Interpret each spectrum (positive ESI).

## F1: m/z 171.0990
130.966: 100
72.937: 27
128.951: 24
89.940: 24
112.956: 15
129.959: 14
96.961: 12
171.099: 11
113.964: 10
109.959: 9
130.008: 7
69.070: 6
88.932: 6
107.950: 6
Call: Ion formula C7H16NaO3+; adduct and structure open. This ion alone may not settle the call. Some main peaks are unassigned, so the spectrum may be mixed. It comes off at 0.7 min.

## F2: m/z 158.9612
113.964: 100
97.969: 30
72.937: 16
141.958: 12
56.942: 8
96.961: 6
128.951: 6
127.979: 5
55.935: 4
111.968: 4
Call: Likely inorganic or metal-containing ion. It comes off at 0.7 min.

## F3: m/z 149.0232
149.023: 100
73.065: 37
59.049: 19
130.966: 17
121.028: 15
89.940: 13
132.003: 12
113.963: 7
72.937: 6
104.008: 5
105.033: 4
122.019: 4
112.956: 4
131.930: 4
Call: Tentative composition C8H5O3+. Possibly formed in the source. It comes off at 0.7 min.

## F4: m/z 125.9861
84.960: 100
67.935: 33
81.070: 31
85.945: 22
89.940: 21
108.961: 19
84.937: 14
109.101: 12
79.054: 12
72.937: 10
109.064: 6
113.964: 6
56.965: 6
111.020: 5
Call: No confident formula. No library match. It comes off at 0.7 min.

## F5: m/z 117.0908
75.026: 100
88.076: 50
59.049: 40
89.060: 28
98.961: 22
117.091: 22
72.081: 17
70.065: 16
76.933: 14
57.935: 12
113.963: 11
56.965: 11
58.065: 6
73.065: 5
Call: Precursor loses C2H4 to 89.060. Fragments with one fitting formula: 89.060 C4H9O2+, 88.076 C4H10NO+, 73.065 C4H9O+, 72.081 C4H10N+, 70.065 C4H8N+, 59.049 C3H7O+, 58.065 C3H8N+. Often a marker: 89.060 (polyethylene glycol unit), 70.065 (proline immonium); isomers are possible. No confident formula. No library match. It comes off at 0.7 min.

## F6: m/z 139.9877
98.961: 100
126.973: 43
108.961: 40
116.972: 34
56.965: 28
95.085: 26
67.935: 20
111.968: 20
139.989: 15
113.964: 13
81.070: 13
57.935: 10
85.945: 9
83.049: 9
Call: Likely inorganic or metal-containing ion. It comes off at 0.7 min.

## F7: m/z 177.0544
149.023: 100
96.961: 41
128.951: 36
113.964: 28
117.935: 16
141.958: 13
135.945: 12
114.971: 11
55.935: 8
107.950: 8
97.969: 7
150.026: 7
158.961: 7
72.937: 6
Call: Tentatively Monoethyl phthalate, CCOC(=O)c1ccccc1C(=O)O (C10H10O4, [M+H-H2O]+). Some main peaks are unassigned, so the spectrum may be mixed. It comes off at 0.7 min.

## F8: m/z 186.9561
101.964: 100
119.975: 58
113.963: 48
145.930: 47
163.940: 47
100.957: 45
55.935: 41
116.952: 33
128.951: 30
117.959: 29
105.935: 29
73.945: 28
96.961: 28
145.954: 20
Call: Likely inorganic or metal-containing ion. It comes off at 0.8 min.

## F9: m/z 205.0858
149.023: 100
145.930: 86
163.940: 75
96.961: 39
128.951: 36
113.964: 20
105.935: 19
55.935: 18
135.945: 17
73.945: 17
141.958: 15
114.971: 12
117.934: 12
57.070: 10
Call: Tentatively Monobutyl phthalate, CCCCOC(=O)c1ccccc1C(=O)O (C12H14O4, [M+H-H2O]+). Some main peaks are unassigned, so the spectrum may be mixed. It comes off at 0.8 min.

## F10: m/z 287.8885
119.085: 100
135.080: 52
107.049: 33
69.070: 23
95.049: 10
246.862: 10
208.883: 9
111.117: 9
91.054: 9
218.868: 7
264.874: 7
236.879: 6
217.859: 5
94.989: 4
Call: Likely inorganic or metal-containing ion. This scan alone may not settle the call. It comes off at 0.8 min.

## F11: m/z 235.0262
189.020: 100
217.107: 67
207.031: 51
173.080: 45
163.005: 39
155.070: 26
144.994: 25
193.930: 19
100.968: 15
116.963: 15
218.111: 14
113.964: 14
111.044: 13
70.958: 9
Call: Probably not a sample metabolite as such: iron adduct ion, FeC7H15O5+. This scan alone may not settle the call. It comes off at 0.8 min.

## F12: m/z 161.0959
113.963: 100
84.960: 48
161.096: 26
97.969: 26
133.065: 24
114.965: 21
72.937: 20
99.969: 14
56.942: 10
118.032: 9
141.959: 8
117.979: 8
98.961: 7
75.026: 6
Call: Likely inorganic or metal-containing ion. Possibly formed in the source. It comes off at 0.8 min.

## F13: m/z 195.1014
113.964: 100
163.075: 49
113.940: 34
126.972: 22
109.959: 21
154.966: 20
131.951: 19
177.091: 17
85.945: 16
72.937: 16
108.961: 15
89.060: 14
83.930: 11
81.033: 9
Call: Ion C11H15O3+, likely [M+H]+ of C11H14O3; structure open. Some main peaks are unassigned, so the spectrum may be mixed. It comes off at 0.8 min.

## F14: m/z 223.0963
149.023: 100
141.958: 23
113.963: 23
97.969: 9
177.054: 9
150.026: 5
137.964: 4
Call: [M+H]+ of C12H14O4; probably Diethyl phthalate, CCOC(=O)c1ccccc1C(=O)OCC or a near isomer. It comes off at 0.8 min.
Candidates for C12H14O4 [M+H]+, with the chance of each: Diethyl phthalate, CCOC(=O)c1ccccc1C(=O)OCC (0.48); none of these (0.52)
Annotated peaks: 149.023 C8H5O3+; 177.054 C10H9O3+

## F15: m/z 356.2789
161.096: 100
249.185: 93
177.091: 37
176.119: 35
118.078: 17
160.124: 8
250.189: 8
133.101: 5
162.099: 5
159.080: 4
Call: Tentatively 1,4-bis(2-tert-butylperoxypropan-2-yl)benzene, CC(C)(C)OOC(C)(C)c1ccc(C(C)(C)OOC(C)(C)C)cc1 (C20H34O4, [M+NH4]+). It comes off at 0.8 min.
Candidates for C20H34O4 [M+NH4]+, with the chance of each: 1,4-bis(2-tert-butylperoxypropan-2-yl)benzene, CC(C)(C)OOC(C)(C)c1ccc(C(C)(C)OOC(C)(C)C)cc1 (0.57); none of these (0.43)
Annotated peaks: 118.078 C9H10+•; 133.101 C10H13+; 159.080 C11H11O+; 161.096 C11H13O+; 176.119 C12H16O+•; 177.091 C11H13O2+

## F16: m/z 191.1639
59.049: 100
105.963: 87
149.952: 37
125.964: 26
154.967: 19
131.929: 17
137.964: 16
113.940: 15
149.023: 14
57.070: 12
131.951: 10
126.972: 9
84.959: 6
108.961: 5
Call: Ion C10H23O3+, likely [M+H]+ of C10H22O3; structure open. Some main peaks are unassigned, so the spectrum may be mixed. It comes off at 0.8 min.

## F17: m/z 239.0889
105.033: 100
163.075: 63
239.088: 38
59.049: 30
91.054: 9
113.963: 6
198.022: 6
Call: Tentatively Lactone G (AA-DEG), O=C1CCCCC(=O)OCCOCCO1 (C10H16O5, [M+Na]+). This ion alone may not settle the call. It comes off at 0.8 min.
Annotated peaks: 59.049 C3H7O+; 91.054 C7H7+; 105.033 C7H5O+; 163.075 C10H11O2+; 239.088 precursor

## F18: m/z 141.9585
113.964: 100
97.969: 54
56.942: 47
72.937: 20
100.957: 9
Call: Likely inorganic or metal-containing ion. It comes off at 0.8 min.

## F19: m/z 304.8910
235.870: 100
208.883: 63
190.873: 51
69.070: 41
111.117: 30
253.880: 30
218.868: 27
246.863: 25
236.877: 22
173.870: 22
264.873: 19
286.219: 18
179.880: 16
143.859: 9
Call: Likely inorganic or metal-containing ion. It comes off at 0.8 min.

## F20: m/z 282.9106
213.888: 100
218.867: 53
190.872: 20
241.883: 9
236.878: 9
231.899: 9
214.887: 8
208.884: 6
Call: Likely inorganic or metal-containing ion. It comes off at 0.8 min.

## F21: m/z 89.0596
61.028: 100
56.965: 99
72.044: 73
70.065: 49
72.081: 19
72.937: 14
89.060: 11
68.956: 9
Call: Precursor loses C2H4 to 61.028. Fragments with one fitting formula: 61.028 C2H5O2+. No confident formula. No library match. It comes off at 0.8 min.

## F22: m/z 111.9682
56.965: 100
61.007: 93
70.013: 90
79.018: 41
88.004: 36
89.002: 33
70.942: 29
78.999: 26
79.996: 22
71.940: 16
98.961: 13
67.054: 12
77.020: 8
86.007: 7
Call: No confident formula. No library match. It comes off at 0.9 min.

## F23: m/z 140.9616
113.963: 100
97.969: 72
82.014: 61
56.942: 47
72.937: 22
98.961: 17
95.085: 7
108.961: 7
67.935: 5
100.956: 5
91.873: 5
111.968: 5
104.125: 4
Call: Likely inorganic or metal-containing ion. It comes off at 0.9 min.

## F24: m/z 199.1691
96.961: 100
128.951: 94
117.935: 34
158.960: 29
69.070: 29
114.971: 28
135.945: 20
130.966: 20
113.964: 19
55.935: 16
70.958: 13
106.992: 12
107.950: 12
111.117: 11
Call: Tentative composition C12H23O2+. Some main peaks are unassigned, so the spectrum may be mixed. It comes off at 0.9 min.

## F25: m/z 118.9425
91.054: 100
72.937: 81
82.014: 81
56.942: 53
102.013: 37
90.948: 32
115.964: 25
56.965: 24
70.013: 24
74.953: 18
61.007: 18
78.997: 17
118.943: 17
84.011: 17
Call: Probably not a sample metabolite as such: iron adduct ion, FeC2H2NNa+. This scan alone may not settle the call. It comes off at 0.9 min.

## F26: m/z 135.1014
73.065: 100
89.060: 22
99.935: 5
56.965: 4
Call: Tentatively 2-(2-Ethoxyethoxy)ethanol, CCOCCOCCO (C6H14O3, [M+H]+). This scan alone may not settle the call. It comes off at 0.9 min.
Candidates for C6H14O3 [M+H]+, with the chance of each: 2-(2-Ethoxyethoxy)ethanol, CCOCCOCCO (0.66); none of these (0.34)
Annotated peaks: 73.065 C4H9O+; 89.060 C4H9O2+

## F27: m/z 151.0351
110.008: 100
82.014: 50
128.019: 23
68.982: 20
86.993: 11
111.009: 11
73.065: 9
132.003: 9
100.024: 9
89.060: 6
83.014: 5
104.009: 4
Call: Formula candidates: C3H7N2O5+ (score 0.09, explains 30%). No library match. It comes off at 0.9 min.

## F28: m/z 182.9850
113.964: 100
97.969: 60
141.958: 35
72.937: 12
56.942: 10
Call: Likely inorganic or metal-containing ion. It comes off at 0.9 min.

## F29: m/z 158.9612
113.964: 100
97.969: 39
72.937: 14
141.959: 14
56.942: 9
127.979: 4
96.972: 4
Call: Likely inorganic or metal-containing ion. It comes off at 0.9 min.

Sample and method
Organisms in the study include: Aspergillaceae sp., Meruliaceae sp.
Acquired on: Q Exactive Plus
Preparation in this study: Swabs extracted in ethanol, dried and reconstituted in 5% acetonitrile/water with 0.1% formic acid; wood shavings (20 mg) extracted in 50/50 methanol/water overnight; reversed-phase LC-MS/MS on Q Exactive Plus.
Extract: ethanol swab extract
Material: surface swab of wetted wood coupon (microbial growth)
Method: reverse phase LC-MS/MS, Q Exactive Plus
Data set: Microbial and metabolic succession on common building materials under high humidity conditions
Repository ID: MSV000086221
